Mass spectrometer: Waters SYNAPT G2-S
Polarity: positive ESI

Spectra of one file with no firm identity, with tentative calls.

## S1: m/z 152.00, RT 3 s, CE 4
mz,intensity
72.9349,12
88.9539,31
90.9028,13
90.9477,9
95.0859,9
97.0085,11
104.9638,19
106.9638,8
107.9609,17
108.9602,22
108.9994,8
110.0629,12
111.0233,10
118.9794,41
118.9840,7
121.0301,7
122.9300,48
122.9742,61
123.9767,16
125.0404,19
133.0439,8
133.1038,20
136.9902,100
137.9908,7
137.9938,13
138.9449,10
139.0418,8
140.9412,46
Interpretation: Reads as inorganic or metal-containing ion. This scan alone may not settle the call. Confidence 0.78.

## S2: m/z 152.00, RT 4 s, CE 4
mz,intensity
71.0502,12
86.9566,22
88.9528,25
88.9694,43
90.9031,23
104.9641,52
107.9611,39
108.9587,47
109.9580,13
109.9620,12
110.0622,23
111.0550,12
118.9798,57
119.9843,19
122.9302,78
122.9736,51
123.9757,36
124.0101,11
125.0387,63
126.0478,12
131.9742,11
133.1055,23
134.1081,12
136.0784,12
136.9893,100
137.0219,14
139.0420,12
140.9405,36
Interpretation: Reads as inorganic or metal-containing ion. This scan alone may not settle the call. Confidence 0.78.

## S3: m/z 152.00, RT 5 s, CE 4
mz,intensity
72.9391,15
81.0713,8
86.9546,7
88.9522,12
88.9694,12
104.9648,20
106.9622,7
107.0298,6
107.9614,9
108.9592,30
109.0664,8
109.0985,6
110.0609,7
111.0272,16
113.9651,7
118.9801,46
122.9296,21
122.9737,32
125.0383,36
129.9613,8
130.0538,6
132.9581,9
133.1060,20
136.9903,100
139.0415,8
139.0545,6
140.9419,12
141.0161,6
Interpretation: Reads as inorganic or metal-containing ion. Confidence 0.80.
